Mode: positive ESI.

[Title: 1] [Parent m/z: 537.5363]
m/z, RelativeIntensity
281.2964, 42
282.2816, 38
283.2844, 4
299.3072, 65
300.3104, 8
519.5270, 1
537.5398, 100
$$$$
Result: [M+H]+ of C34H68N2O2; a weak lead is N-[2-(hexadecanoylamino)ethyl]hexadecanamide, CCCCCCCCCCCCCCCC(=O)NCCNC(=O)CCCCCCCCCCCCCCC or something close to it. Class: Fatty Acyls. RT 1145 s.
Fragment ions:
m/z 537.5398 C34H69N2O2+ precursor
m/z 299.3072 C18H39N2O+
m/z 282.2816 C18H36NO+
m/z 281.2964 C18H37N2+
Chance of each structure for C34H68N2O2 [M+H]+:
66% N-[2-(hexadecanoylamino)ethyl]hexadecanamide, CCCCCCCCCCCCCCCC(=O)NCCNC(=O)CCCCCCCCCCCCCCC
34% something else

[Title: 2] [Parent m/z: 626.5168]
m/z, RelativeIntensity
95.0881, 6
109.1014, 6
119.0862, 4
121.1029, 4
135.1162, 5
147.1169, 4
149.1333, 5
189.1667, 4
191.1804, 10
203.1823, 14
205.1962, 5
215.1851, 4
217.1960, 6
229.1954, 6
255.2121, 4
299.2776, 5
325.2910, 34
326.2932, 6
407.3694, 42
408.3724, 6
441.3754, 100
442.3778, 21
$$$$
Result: Likely formula C40H64O4 ([M+NH4]+, ion C40H68NO4+). RT 1146 s.
Fragment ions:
m/z 441.3754 C30H49O2+
m/z 407.3694 C30H47+
m/z 325.2910 C24H37+
m/z 229.1954 C17H25+
m/z 217.1960 C16H25+
m/z 205.1962 C15H25+
m/z 191.1804 C14H23+
m/z 109.1014 C8H13+

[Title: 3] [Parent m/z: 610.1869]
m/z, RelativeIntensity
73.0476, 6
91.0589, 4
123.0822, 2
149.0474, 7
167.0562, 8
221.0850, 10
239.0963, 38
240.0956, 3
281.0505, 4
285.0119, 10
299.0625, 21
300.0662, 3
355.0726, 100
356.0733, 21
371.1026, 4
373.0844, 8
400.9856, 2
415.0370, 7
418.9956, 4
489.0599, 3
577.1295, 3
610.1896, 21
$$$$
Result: Likely siloxane background ion. RT 1146 s.

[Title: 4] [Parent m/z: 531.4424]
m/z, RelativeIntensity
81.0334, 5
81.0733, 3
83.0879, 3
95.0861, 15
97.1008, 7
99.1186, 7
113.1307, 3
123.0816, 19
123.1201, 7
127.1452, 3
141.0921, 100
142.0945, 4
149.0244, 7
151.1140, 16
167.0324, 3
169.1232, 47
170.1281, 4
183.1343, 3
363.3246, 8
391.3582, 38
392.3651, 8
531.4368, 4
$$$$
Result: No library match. Candidate ion formulas, none certain: C34H59O4+ 0.80. If right, neutral C34H58O4, [M+H]+. Assuming C34H59O4+: fragment formulas: 391.3582 C26H47O2+, 169.1232 C10H17O2+, 149.0244 C8H5O3+, 141.0921 C8H13O2+, 123.0816 C8H11O+, 97.1008 C7H13+, 95.0861 C7H11+, 81.0334 C5H5O+. RT 1150 s.

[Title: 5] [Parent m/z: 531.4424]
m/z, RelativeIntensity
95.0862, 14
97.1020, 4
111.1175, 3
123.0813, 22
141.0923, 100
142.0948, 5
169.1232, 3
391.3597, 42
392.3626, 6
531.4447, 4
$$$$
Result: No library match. Candidate ion formulas, none certain: C34H59O4+ 0.88. If right, neutral C34H58O4, [M+H]+. Assuming C34H59O4+: fragment formulas: 391.3597 C26H47O2+, 141.0923 C8H13O2+, 123.0813 C8H11O+, 95.0862 C7H11+. RT 1152 s.

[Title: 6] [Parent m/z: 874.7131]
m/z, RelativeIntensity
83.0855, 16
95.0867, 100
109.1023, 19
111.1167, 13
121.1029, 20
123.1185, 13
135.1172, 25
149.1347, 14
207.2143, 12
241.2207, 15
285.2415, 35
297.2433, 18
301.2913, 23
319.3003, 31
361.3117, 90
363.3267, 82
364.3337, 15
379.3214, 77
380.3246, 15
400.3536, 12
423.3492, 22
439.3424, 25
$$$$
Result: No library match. Formula: undetermined. Low-mass fragments fit 111.1167 C8H15+, 109.1023 C8H13+, 95.0867 C7H11+, 83.0855 C6H11+. RT 1154 s.

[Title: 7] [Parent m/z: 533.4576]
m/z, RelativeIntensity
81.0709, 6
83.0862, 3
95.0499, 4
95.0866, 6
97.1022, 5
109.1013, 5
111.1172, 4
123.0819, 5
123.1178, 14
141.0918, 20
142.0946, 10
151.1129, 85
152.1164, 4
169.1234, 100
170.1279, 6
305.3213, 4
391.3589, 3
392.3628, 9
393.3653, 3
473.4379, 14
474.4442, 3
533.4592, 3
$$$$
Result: Ion formula probably C34H61O4+. RT 1155 s.
Fragment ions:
m/z 533.4592 C34H61O4+ precursor
m/z 473.4379 C32H57O2+ loss of C2H4O2
m/z 169.1234 C10H17O2+
m/z 151.1129 C10H15O+
m/z 141.0918 C8H13O2+
m/z 123.0819 C8H11O+
m/z 109.1013 C8H13+
m/z 97.1022 C7H13+
m/z 95.0866 C7H11+
m/z 81.0709 C6H9+

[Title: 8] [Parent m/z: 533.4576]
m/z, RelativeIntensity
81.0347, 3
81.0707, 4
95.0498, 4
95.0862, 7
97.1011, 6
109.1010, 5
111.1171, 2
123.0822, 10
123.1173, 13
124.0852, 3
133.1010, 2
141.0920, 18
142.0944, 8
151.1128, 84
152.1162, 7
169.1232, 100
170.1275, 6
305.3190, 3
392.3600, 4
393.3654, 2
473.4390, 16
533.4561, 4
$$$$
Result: Ion formula probably C34H61O4+. RT 1156 s.
Fragment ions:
m/z 533.4561 C34H61O4+ precursor
m/z 473.4390 C32H57O2+ loss of C2H4O2
m/z 169.1232 C10H17O2+
m/z 151.1128 C10H15O+
m/z 141.0920 C8H13O2+
m/z 109.1010 C8H13+
m/z 97.1011 C7H13+
m/z 95.0862 C7H11+

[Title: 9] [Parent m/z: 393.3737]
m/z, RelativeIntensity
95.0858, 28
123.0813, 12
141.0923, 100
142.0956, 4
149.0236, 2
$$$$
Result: Likely formula C26H48O2 ([M+H]+, ion C26H49O2+). Class: Fatty Acyls. RT 1158 s.
Fragment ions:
m/z 141.0923 C8H13O2+
m/z 123.0813 C8H11O+
m/z 95.0858 C7H11+

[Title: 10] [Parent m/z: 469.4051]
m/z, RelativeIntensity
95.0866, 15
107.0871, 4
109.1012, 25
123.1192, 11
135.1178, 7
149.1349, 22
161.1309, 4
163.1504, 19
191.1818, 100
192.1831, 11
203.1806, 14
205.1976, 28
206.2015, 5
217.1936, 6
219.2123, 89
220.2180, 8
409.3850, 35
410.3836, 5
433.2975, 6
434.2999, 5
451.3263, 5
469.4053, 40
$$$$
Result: Composition C32H53O2+; not identified further. A better scan would help confirm this. RT 1160 s.

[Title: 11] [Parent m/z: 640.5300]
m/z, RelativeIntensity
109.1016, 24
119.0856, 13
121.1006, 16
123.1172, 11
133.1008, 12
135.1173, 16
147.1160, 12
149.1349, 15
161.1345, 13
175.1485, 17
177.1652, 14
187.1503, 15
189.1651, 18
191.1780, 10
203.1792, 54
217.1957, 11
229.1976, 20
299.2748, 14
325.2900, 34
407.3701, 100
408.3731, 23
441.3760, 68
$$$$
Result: Likely formula C41H66O4 ([M+NH4]+, ion C41H70NO4+). RT 1163 s.
Fragment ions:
m/z 441.3760 C30H49O2+
m/z 407.3701 C30H47+
m/z 325.2900 C24H37+
m/z 299.2748 C22H35+
m/z 217.1957 C16H25+
m/z 203.1792 C15H23+
m/z 189.1651 C14H21+
m/z 177.1652 C13H21+
m/z 119.0856 C9H11+
m/z 109.1016 C8H13+

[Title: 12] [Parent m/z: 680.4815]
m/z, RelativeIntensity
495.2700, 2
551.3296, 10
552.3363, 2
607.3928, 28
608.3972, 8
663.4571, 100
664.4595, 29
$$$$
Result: Likely Tris(2,4-di-tert-butylphenyl)phosphate, CC(C)(C)c1ccc(OP(=O)(Oc2ccc(C(C)(C)C)cc2C(C)(C)C)Oc2ccc(C(C)(C)C)cc2C(C)(C)C)c(C(C)(C)C)c1 (C42H63O4P, [M+NH4]+). A better scan would help confirm this. RT 1166 s.
Fragment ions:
m/z 663.4571 C42H64O4P+ loss of NH3
m/z 607.3928 C38H56O4P+ loss of C4H11N
m/z 551.3296 C34H48O4P+
Chance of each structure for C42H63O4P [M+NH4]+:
70% Tris(2,4-di-tert-butylphenyl)phosphate, CC(C)(C)c1ccc(OP(=O)(Oc2ccc(C(C)(C)C)cc2C(C)(C)C)Oc2ccc(C(C)(C)C)cc2C(C)(C)C)c(C(C)(C)C)c1
30% something else

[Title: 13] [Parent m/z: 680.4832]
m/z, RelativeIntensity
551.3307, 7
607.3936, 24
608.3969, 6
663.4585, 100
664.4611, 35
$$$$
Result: Likely Tris(2,4-di-tert-butylphenyl)phosphate, CC(C)(C)c1ccc(OP(=O)(Oc2ccc(C(C)(C)C)cc2C(C)(C)C)Oc2ccc(C(C)(C)C)cc2C(C)(C)C)c(C(C)(C)C)c1 (C42H63O4P, [M+NH4]+). A better scan would help confirm this. RT 1167 s.
Fragment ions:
m/z 663.4585 C42H64O4P+ loss of NH3
m/z 607.3936 C38H56O4P+ loss of C4H11N
m/z 551.3307 C34H48O4P+
Chance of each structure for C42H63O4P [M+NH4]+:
71% Tris(2,4-di-tert-butylphenyl)phosphate, CC(C)(C)c1ccc(OP(=O)(Oc2ccc(C(C)(C)C)cc2C(C)(C)C)Oc2ccc(C(C)(C)C)cc2C(C)(C)C)c(C(C)(C)C)c1
29% something else

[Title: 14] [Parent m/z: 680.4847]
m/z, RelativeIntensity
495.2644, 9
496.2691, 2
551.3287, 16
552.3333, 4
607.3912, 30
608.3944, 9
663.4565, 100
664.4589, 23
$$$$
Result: Likely Tris(2,4-di-tert-butylphenyl)phosphate, CC(C)(C)c1ccc(OP(=O)(Oc2ccc(C(C)(C)C)cc2C(C)(C)C)Oc2ccc(C(C)(C)C)cc2C(C)(C)C)c(C(C)(C)C)c1 (C42H63O4P, [M+NH4]+). A better scan would help confirm this. RT 1168 s.
Fragment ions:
m/z 663.4565 C42H64O4P+ loss of NH3
m/z 607.3912 C38H56O4P+ loss of C4H11N
m/z 551.3287 C34H48O4P+
m/z 495.2644 C30H40O4P+
Chance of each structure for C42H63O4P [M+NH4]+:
70% Tris(2,4-di-tert-butylphenyl)phosphate, CC(C)(C)c1ccc(OP(=O)(Oc2ccc(C(C)(C)C)cc2C(C)(C)C)Oc2ccc(C(C)(C)C)cc2C(C)(C)C)c(C(C)(C)C)c1
30% something else

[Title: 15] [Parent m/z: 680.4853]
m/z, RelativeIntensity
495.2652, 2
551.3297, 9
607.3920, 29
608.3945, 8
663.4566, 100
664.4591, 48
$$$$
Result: Tentatively Tris(2,4-di-tert-butylphenyl)phosphate, CC(C)(C)c1ccc(OP(=O)(Oc2ccc(C(C)(C)C)cc2C(C)(C)C)Oc2ccc(C(C)(C)C)cc2C(C)(C)C)c(C(C)(C)C)c1 (C42H63O4P, [M+NH4]+). A better scan would help confirm this. RT 1169 s.
Fragment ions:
m/z 663.4566 C42H64O4P+ loss of NH3
m/z 607.3920 C38H56O4P+ loss of C4H11N
m/z 551.3297 C34H48O4P+
Chance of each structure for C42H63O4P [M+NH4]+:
68% Tris(2,4-di-tert-butylphenyl)phosphate, CC(C)(C)c1ccc(OP(=O)(Oc2ccc(C(C)(C)C)cc2C(C)(C)C)Oc2ccc(C(C)(C)C)cc2C(C)(C)C)c(C(C)(C)C)c1
32% something else

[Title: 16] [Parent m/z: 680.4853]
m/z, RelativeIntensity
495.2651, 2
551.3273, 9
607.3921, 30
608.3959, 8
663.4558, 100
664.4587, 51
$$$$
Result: Tentatively Tris(2,4-di-tert-butylphenyl)phosphate, CC(C)(C)c1ccc(OP(=O)(Oc2ccc(C(C)(C)C)cc2C(C)(C)C)Oc2ccc(C(C)(C)C)cc2C(C)(C)C)c(C(C)(C)C)c1 (C42H63O4P, [M+NH4]+). A better scan would help confirm this. RT 1169 s.
Fragment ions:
m/z 663.4558 C42H64O4P+ loss of NH3
m/z 607.3921 C38H56O4P+ loss of C4H11N
m/z 551.3273 C34H48O4P+
Chance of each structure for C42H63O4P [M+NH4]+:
67% Tris(2,4-di-tert-butylphenyl)phosphate, CC(C)(C)c1ccc(OP(=O)(Oc2ccc(C(C)(C)C)cc2C(C)(C)C)Oc2ccc(C(C)(C)C)cc2C(C)(C)C)c(C(C)(C)C)c1
33% something else

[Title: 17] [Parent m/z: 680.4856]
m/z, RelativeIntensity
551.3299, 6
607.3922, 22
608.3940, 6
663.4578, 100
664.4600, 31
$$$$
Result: Tentatively Tris(2,4-di-tert-butylphenyl)phosphate, CC(C)(C)c1ccc(OP(=O)(Oc2ccc(C(C)(C)C)cc2C(C)(C)C)Oc2ccc(C(C)(C)C)cc2C(C)(C)C)c(C(C)(C)C)c1 (C42H63O4P, [M+NH4]+). A better scan would help confirm this. RT 1170 s.
Fragment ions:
m/z 663.4578 C42H64O4P+ loss of NH3
m/z 607.3922 C38H56O4P+ loss of C4H11N
m/z 551.3299 C34H48O4P+
Chance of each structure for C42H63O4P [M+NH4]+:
66% Tris(2,4-di-tert-butylphenyl)phosphate, CC(C)(C)c1ccc(OP(=O)(Oc2ccc(C(C)(C)C)cc2C(C)(C)C)Oc2ccc(C(C)(C)C)cc2C(C)(C)C)c(C(C)(C)C)c1
34% something else

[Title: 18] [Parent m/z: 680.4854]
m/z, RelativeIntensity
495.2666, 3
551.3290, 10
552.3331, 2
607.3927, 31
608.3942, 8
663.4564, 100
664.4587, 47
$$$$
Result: Likely Tris(2,4-di-tert-butylphenyl)phosphate, CC(C)(C)c1ccc(OP(=O)(Oc2ccc(C(C)(C)C)cc2C(C)(C)C)Oc2ccc(C(C)(C)C)cc2C(C)(C)C)c(C(C)(C)C)c1 (C42H63O4P, [M+NH4]+). A better scan would help confirm this. RT 1170 s.
Fragment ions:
m/z 663.4564 C42H64O4P+ loss of NH3
m/z 607.3927 C38H56O4P+ loss of C4H11N
m/z 551.3290 C34H48O4P+
Chance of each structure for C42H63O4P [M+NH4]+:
71% Tris(2,4-di-tert-butylphenyl)phosphate, CC(C)(C)c1ccc(OP(=O)(Oc2ccc(C(C)(C)C)cc2C(C)(C)C)Oc2ccc(C(C)(C)C)cc2C(C)(C)C)c(C(C)(C)C)c1
29% something else

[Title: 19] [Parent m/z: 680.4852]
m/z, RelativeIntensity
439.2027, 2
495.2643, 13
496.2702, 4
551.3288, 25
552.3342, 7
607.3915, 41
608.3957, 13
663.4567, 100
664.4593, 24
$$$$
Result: Likely Tris(2,4-di-tert-butylphenyl)phosphate, CC(C)(C)c1ccc(OP(=O)(Oc2ccc(C(C)(C)C)cc2C(C)(C)C)Oc2ccc(C(C)(C)C)cc2C(C)(C)C)c(C(C)(C)C)c1 (C42H63O4P, [M+NH4]+). Class: Organic phosphoric acids and derivatives. A better scan would help confirm this. RT 1171 s.
Fragment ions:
m/z 663.4567 C42H64O4P+ loss of NH3
m/z 607.3915 C38H56O4P+ loss of C4H11N
m/z 551.3288 C34H48O4P+
Chance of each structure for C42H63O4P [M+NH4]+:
72% Tris(2,4-di-tert-butylphenyl)phosphate, CC(C)(C)c1ccc(OP(=O)(Oc2ccc(C(C)(C)C)cc2C(C)(C)C)Oc2ccc(C(C)(C)C)cc2C(C)(C)C)c(C(C)(C)C)c1
28% something else

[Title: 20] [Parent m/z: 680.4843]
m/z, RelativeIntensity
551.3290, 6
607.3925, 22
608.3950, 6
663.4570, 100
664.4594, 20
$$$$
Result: Likely Tris(2,4-di-tert-butylphenyl)phosphate, CC(C)(C)c1ccc(OP(=O)(Oc2ccc(C(C)(C)C)cc2C(C)(C)C)Oc2ccc(C(C)(C)C)cc2C(C)(C)C)c(C(C)(C)C)c1 (C42H63O4P, [M+NH4]+). Class: Organic phosphoric acids and derivatives. A better scan would help confirm this. RT 1171 s.
Fragment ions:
m/z 663.4570 C42H64O4P+ loss of NH3
m/z 607.3925 C38H56O4P+ loss of C4H11N
m/z 551.3290 C34H48O4P+
Chance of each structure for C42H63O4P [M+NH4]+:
74% Tris(2,4-di-tert-butylphenyl)phosphate, CC(C)(C)c1ccc(OP(=O)(Oc2ccc(C(C)(C)C)cc2C(C)(C)C)Oc2ccc(C(C)(C)C)cc2C(C)(C)C)c(C(C)(C)C)c1
26% something else

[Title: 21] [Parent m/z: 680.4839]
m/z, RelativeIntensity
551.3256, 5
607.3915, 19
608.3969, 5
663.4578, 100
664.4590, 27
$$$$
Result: Likely Tris(2,4-di-tert-butylphenyl)phosphate, CC(C)(C)c1ccc(OP(=O)(Oc2ccc(C(C)(C)C)cc2C(C)(C)C)Oc2ccc(C(C)(C)C)cc2C(C)(C)C)c(C(C)(C)C)c1 (C42H63O4P, [M+NH4]+). Class: Organic phosphoric acids and derivatives. A better scan would help confirm this. RT 1172 s.
Fragment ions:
m/z 663.4578 C42H64O4P+ loss of NH3
m/z 607.3915 C38H56O4P+ loss of C4H11N
Chance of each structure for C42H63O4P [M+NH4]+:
73% Tris(2,4-di-tert-butylphenyl)phosphate, CC(C)(C)c1ccc(OP(=O)(Oc2ccc(C(C)(C)C)cc2C(C)(C)C)Oc2ccc(C(C)(C)C)cc2C(C)(C)C)c(C(C)(C)C)c1
27% something else

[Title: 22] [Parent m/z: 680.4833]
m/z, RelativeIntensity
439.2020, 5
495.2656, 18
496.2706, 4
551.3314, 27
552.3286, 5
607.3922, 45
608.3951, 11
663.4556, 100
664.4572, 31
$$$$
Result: Likely Tris(2,4-di-tert-butylphenyl)phosphate, CC(C)(C)c1ccc(OP(=O)(Oc2ccc(C(C)(C)C)cc2C(C)(C)C)Oc2ccc(C(C)(C)C)cc2C(C)(C)C)c(C(C)(C)C)c1 (C42H63O4P, [M+NH4]+). Class: Organic phosphoric acids and derivatives. A better scan would help confirm this. RT 1173 s.
Fragment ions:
m/z 663.4556 C42H64O4P+ loss of NH3
m/z 607.3922 C38H56O4P+ loss of C4H11N
m/z 552.3286 C33H47NO4P+
m/z 551.3314 C34H48O4P+
m/z 495.2656 C30H40O4P+
m/z 439.2020 C26H32O4P+
Chance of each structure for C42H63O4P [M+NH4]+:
74% Tris(2,4-di-tert-butylphenyl)phosphate, CC(C)(C)c1ccc(OP(=O)(Oc2ccc(C(C)(C)C)cc2C(C)(C)C)Oc2ccc(C(C)(C)C)cc2C(C)(C)C)c(C(C)(C)C)c1
26% something else

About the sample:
Source given for the study: eudicotyledons
Mass spectrometer: Maxis II q-TOF
Preparation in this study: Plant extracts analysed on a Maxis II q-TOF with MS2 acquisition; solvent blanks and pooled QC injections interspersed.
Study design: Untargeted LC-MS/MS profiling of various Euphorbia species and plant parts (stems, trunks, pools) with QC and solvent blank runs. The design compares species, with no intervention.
Title: Various plant parts
Tags: Euphorbia, LC-MS
